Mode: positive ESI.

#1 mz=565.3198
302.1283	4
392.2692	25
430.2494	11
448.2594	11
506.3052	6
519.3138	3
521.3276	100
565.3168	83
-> Ranked ion formulas (unconfirmed): C35H41N4O3+, score 0.14. tR 4363 s.

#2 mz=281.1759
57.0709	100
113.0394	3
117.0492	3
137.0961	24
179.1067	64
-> C16H25O4+; most likely C16H24O4 as [M+H]+. No structure assigned. (p = 0.85). tR 4365 s.
Annotated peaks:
179.1067 C11H15O2+
137.0961 C9H13O+
57.0709 C4H9+
Candidates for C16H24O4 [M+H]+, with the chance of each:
CCC(C)C(=O)OC12CC3CC(C)(CC(C1)C(=O)O3)C2: 0.10
other: 0.90

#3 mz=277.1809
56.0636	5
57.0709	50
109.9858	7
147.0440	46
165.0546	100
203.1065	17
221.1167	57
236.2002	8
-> [M+H]+ of C17H24O3, probably 3,5-Di-tert-butyl-4-hydroxycinnamic acid, (E)-, CC(C)(C)c1cc(C=CC(=O)O)cc(C(C)(C)C)c1O. Class: Cinnamic acids and derivatives. (p = 0.71). tR 4366 s.
Annotated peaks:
221.1167 C13H17O3+ (*c1cc(C=CC(=O)O)cc(C(C)(C)C)c1O)
203.1065 C13H15O2+ (C4H10O lost)
165.0546 C9H9O3+
147.0440 C9H7O2+ coumaroyl acylium
57.0709 C4H9+ (*C(C)(C)C)
Candidates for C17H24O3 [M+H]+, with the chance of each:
3,5-Di-tert-butyl-4-hydroxycinnamic acid, (E)-, CC(C)(C)c1cc(C=CC(=O)O)cc(C(C)(C)C)c1O: 0.71
6,8-ditert-butyl-2-hydroxy-2,3-dihydrochromen-4-one, CC(C)(C)c1cc2c(c(C(C)(C)C)c1)OC(O)CC2=O: 0.04
other: 0.25

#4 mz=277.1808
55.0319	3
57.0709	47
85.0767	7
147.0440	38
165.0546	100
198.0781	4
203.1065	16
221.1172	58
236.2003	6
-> [M+H]+ of C17H24O3, probably 3,5-Di-tert-butyl-4-hydroxycinnamic acid, (E)-, CC(C)(C)c1cc(C=CC(=O)O)cc(C(C)(C)C)c1O. (p = 0.71). tR 4368 s.
Annotated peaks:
221.1172 C13H17O3+ (*c1cc(C=CC(=O)O)cc(C(C)(C)C)c1O)
203.1065 C13H15O2+ (C4H10O lost)
165.0546 C9H9O3+
147.0440 C9H7O2+ coumaroyl acylium
57.0709 C4H9+ (*C(C)(C)C)
Candidates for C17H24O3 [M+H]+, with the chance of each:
3,5-Di-tert-butyl-4-hydroxycinnamic acid, (E)-, CC(C)(C)c1cc(C=CC(=O)O)cc(C(C)(C)C)c1O: 0.71
6,8-ditert-butyl-2-hydroxy-2,3-dihydrochromen-4-one, CC(C)(C)c1cc2c(c(C(C)(C)C)c1)OC(O)CC2=O: 0.04
other: 0.25

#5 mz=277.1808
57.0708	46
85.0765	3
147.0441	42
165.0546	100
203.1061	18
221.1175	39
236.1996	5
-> [M+H]+ of C17H24O3, probably 3,5-Di-tert-butyl-4-hydroxycinnamic acid, (E)-, CC(C)(C)c1cc(C=CC(=O)O)cc(C(C)(C)C)c1O. Class: Cinnamic acids and derivatives. (p = 0.71). tR 4369 s.
Annotated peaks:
221.1175 C13H17O3+ (*c1cc(C=CC(=O)O)cc(C(C)(C)C)c1O)
203.1061 C13H15O2+ (C4H10O lost)
165.0546 C9H9O3+
147.0441 C9H7O2+ coumaroyl acylium
57.0708 C4H9+ (*C(C)(C)C)
Candidates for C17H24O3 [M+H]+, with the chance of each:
3,5-Di-tert-butyl-4-hydroxycinnamic acid, (E)-, CC(C)(C)c1cc(C=CC(=O)O)cc(C(C)(C)C)c1O: 0.71
6,8-ditert-butyl-2-hydroxy-2,3-dihydrochromen-4-one, CC(C)(C)c1cc2c(c(C(C)(C)C)c1)OC(O)CC2=O: 0.04
other: 0.25

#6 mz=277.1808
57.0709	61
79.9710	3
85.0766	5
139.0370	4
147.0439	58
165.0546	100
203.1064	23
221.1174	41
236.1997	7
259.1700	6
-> [M+H]+ of C17H24O3, probably 3,5-Di-tert-butyl-4-hydroxycinnamic acid, (E)-, CC(C)(C)c1cc(C=CC(=O)O)cc(C(C)(C)C)c1O. (p = 0.71). tR 4371 s.
Annotated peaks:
259.1700 C17H23O2+ (H2O lost)
221.1174 C13H17O3+ (*c1cc(C=CC(=O)O)cc(C(C)(C)C)c1O)
203.1064 C13H15O2+ (C4H10O lost)
165.0546 C9H9O3+
147.0439 C9H7O2+ coumaroyl acylium
57.0709 C4H9+ (*C(C)(C)C)
Candidates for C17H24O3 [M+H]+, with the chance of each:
3,5-Di-tert-butyl-4-hydroxycinnamic acid, (E)-, CC(C)(C)c1cc(C=CC(=O)O)cc(C(C)(C)C)c1O: 0.71
6,8-ditert-butyl-2-hydroxy-2,3-dihydrochromen-4-one, CC(C)(C)c1cc2c(c(C(C)(C)C)c1)OC(O)CC2=O: 0.04
other: 0.25

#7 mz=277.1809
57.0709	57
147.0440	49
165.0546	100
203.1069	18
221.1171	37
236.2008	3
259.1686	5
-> [M+H]+ of C17H24O3, probably 3,5-Di-tert-butyl-4-hydroxycinnamic acid, (E)-, CC(C)(C)c1cc(C=CC(=O)O)cc(C(C)(C)C)c1O. Class: Cinnamic acids and derivatives. (p = 0.71). tR 4372 s.
Annotated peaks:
259.1686 C17H23O2+ (H2O lost)
221.1171 C13H17O3+ (*c1cc(C=CC(=O)O)cc(C(C)(C)C)c1O)
203.1069 C13H15O2+ (C4H10O lost)
165.0546 C9H9O3+
147.0440 C9H7O2+ coumaroyl acylium
57.0709 C4H9+ (*C(C)(C)C)
Candidates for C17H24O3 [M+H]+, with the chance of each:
3,5-Di-tert-butyl-4-hydroxycinnamic acid, (E)-, CC(C)(C)c1cc(C=CC(=O)O)cc(C(C)(C)C)c1O: 0.71
6,8-ditert-butyl-2-hydroxy-2,3-dihydrochromen-4-one, CC(C)(C)c1cc2c(c(C(C)(C)C)c1)OC(O)CC2=O: 0.04
other: 0.25

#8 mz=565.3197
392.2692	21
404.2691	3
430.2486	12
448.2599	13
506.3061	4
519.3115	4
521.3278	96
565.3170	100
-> Mass differences fit CO2 to 521.3278. Ranked ion formulas (unconfirmed): C35H41N4O3+, score 0.13. tR 4375 s.

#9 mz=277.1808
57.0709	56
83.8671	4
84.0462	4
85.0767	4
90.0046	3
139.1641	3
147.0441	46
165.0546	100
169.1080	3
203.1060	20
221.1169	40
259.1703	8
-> [M+H]+ of C17H24O3, probably 3,5-Di-tert-butyl-4-hydroxycinnamic acid, (E)-, CC(C)(C)c1cc(C=CC(=O)O)cc(C(C)(C)C)c1O. Class: Cinnamic acids and derivatives. (p = 0.71). tR 4375 s.
Annotated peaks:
259.1703 C17H23O2+ (H2O lost)
221.1169 C13H17O3+ (*c1cc(C=CC(=O)O)cc(C(C)(C)C)c1O)
203.1060 C13H15O2+ (C4H10O lost)
165.0546 C9H9O3+
147.0441 C9H7O2+ coumaroyl acylium
57.0709 C4H9+ (*C(C)(C)C)
Candidates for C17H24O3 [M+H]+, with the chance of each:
3,5-Di-tert-butyl-4-hydroxycinnamic acid, (E)-, CC(C)(C)c1cc(C=CC(=O)O)cc(C(C)(C)C)c1O: 0.71
6,8-ditert-butyl-2-hydroxy-2,3-dihydrochromen-4-one, CC(C)(C)c1cc2c(c(C(C)(C)C)c1)OC(O)CC2=O: 0.04
other: 0.25

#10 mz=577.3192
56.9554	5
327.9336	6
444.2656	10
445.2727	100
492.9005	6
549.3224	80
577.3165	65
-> Mass differences fit CO to 549.3224. Ranked ion formulas (unconfirmed): C36H41N4O3+, score 0.10. tR 4375 s.

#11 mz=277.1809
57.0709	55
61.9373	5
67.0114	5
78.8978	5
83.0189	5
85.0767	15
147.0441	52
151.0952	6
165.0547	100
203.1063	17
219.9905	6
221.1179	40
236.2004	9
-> Tentatively 3,5-Di-tert-butyl-4-hydroxycinnamic acid, (E)-, CC(C)(C)c1cc(C=CC(=O)O)cc(C(C)(C)C)c1O (C17H24O3, [M+H]+). This scan alone may not settle the call. (p = 0.58). tR 4377 s.
Annotated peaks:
221.1179 C13H17O3+ (C4H8 lost)
203.1063 C13H15O2+ (C4H10O lost)
165.0547 C9H9O3+
147.0441 C9H7O2+
57.0709 C4H9+
Candidates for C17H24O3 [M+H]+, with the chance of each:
3,5-Di-tert-butyl-4-hydroxycinnamic acid, (E)-, CC(C)(C)c1cc(C=CC(=O)O)cc(C(C)(C)C)c1O: 0.58
other: 0.42

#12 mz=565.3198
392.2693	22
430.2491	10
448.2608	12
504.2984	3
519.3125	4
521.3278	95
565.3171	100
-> Mass differences fit CO2 to 521.3278. Ranked ion formulas (unconfirmed): C35H41N4O3+, score 0.10. tR 4378 s.

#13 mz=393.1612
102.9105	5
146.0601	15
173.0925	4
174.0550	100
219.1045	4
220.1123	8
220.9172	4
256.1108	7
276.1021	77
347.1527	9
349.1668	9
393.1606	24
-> C26H21N2O2+; most likely C26H20N2O2 as [M+H]+. No structure assigned. Class: Indoles and derivatives. (p = 0.86). tR 4382 s.
Annotated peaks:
393.1606 C26H21N2O2+ (precursor)
276.1021 C18H14NO2+
220.1123 C16H14N+
174.0550 C10H8NO2+
146.0601 C9H8NO+

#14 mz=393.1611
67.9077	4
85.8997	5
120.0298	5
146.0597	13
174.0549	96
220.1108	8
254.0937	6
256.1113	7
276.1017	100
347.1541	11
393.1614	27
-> C26H21N2O2+; most likely C26H20N2O2 as [M+H]+. No structure assigned. Class: Indoles and derivatives. (p = 0.86). tR 4383 s.
Annotated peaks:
393.1614 C26H21N2O2+ (precursor)
347.1541 C25H19N2+ (CH2O2 lost)
276.1017 C18H14NO2+
174.0549 C10H8NO2+
146.0597 C9H8NO+

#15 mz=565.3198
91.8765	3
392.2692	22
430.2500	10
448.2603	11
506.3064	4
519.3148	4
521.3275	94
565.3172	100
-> Ranked ion formulas (unconfirmed): C35H41N4O3+, score 0.09. tR 4384 s.

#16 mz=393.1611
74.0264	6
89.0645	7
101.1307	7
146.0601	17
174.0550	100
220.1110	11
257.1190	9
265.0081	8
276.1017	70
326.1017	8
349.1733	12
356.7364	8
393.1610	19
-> C26H21N2O2+; most likely C26H20N2O2 as [M+H]+. No structure assigned. Class: Indoles and derivatives. (p = 0.84). tR 4385 s.
Annotated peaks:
393.1610 C26H21N2O2+ (precursor)
276.1017 C18H14NO2+
174.0550 C10H8NO2+
146.0601 C9H8NO+

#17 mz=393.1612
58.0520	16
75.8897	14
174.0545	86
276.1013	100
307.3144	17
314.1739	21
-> C26H21N2O2+; most likely C26H20N2O2 as [M+H]+. No structure assigned. Class: Indoles and derivatives. This scan alone may not settle the call. (p = 0.81). tR 4386 s.
Annotated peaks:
276.1013 C18H14NO2+
174.0545 C10H8NO2+

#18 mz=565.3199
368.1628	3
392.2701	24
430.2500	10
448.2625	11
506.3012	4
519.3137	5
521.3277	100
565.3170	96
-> Ranked ion formulas (unconfirmed): C35H41N4O3+, score 0.12. tR 4387 s.

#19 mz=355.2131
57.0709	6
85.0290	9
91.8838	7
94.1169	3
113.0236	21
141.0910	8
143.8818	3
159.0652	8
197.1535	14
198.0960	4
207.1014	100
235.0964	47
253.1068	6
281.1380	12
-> Ion formula probably C19H31O6+. (p = 0.50). tR 4403 s.
Annotated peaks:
281.1380 C15H21O5+ (C4H10O lost)
253.1068 C13H17O5+
207.1014 C12H15O3+
197.1535 C12H21O2+
159.0652 C7H11O4+
141.0910 C8H13O2+
113.0236 C5H5O3+
85.0290 C4H5O2+
57.0709 C4H9+

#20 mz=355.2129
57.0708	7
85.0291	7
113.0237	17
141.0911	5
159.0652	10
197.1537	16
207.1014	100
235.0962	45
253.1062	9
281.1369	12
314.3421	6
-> Ion formula probably C19H31O6+. (p = 0.50). tR 4405 s.
Annotated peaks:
207.1014 C12H15O3+
197.1537 C12H21O2+
159.0652 C7H11O4+
141.0911 C8H13O2+
113.0237 C5H5O3+
85.0291 C4H5O2+
57.0708 C4H9+

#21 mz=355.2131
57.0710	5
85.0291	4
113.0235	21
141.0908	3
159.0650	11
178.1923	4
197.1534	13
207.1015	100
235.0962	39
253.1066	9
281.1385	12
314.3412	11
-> Ion formula probably C19H31O6+. (p = 0.50). tR 4406 s.
Annotated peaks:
281.1385 C15H21O5+ (C4H10O lost)
253.1066 C13H17O5+
207.1015 C12H15O3+
197.1534 C12H21O2+
159.0650 C7H11O4+
113.0235 C5H5O3+
85.0291 C4H5O2+

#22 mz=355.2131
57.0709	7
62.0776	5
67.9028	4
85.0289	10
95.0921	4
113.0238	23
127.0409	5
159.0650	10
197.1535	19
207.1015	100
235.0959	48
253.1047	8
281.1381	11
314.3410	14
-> Ion formula probably C19H31O6+. (p = 0.50). tR 4408 s.
Annotated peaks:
281.1381 C15H21O5+ (C4H10O lost)
207.1015 C12H15O3+
197.1535 C12H21O2+
159.0650 C7H11O4+
113.0238 C5H5O3+
85.0289 C4H5O2+
57.0709 C4H9+

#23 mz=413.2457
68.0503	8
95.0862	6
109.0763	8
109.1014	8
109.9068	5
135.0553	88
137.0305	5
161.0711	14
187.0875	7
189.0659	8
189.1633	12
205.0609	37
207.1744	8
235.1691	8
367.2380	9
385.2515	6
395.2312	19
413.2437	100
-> Ranked ion formulas (unconfirmed): C24H33N2O4+, score 0.54. If right, neutral C24H32N2O4, [M+H]+. Under C24H33N2O4+: main product ions: 367.2380 C23H31N2O2+, 235.1691 C15H23O2+, 207.1744 C14H23O+, 205.0609 C10H9N2O3+, 189.1633 C14H21+, 189.0659 C10H9N2O2+, 187.0875 C11H11N2O+, 161.0711 C9H9N2O+, 135.0553 C7H7N2O+, 109.1014 C8H13+, 109.0763 C6H9N2+, 95.0862 C7H11+, 68.0503 C4H6N+. tR 4429 s.

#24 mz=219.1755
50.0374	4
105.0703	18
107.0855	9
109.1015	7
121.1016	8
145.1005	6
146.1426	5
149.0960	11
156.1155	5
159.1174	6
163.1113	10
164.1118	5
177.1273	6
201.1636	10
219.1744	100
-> C15H23O+; most likely C15H22O as [M+H]+. No structure assigned. (p = 0.74). tR 4429 s.
Annotated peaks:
219.1744 C15H23O+ (precursor)
201.1636 C15H21+ (H2O lost)
177.1273 C12H17O+ (C3H6 lost)
163.1113 C11H15O+ (C4H8 lost)
159.1174 C12H15+ (C3H8O lost)
149.0960 C10H13O+ (C5H10 lost)
145.1005 C11H13+ (C4H10O lost)
121.1016 C9H13+ (C6H10O lost)
109.1015 C8H13+
107.0855 C8H11+
105.0703 C8H9+
Candidates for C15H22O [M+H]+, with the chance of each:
2,2,7,7-tetramethyltricyclo[6.2.1.01,6]undec-5-en-9-one, CC1(C)C2=CCCC(C)(C)C23CC(=O)C1C3: 0.16
Nootkatone, C=C(C)C1CCC2=CC(=O)CC(C)C2(C)C1: 0.09
CC1=C2C(CC1=O)C(C)C1CCC(C)(C)C21: 0.06
2,2,7,7-tetramethyltricyclo[6.2.1.01,6]undec-5-en-4-one, CC1(C)C2=CC(=O)CC(C)(C)C23CCC1C3: 0.05
other: 0.64

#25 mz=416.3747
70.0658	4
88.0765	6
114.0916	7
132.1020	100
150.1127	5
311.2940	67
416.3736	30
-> Tentatively CCCCCCCCCCCCCCCCCC(=O)OCCN(CCO)CCO or a related isomer (C24H49NO4, [M+H]+). Class: Fatty Acyls. (p = 0.64). tR 4434 s.
Annotated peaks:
416.3736 C24H50NO4+ (precursor)
311.2940 C20H39O2+
150.1127 C6H16NO3+
132.1020 C6H14NO2+
114.0916 C6H12NO+
88.0765 C4H10NO+
70.0658 C4H8N+
Candidates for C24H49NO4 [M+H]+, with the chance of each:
CCCCCCCCCCCCCCCCCC(=O)OCCN(CCO)CCO: 0.64
other: 0.36

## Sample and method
Source: Streptomyces coelicolor
MS platform: Diones UltiMate 3000
Preparation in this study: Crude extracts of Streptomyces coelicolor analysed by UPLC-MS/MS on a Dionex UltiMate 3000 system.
Data set: Streptomyces data August 2019
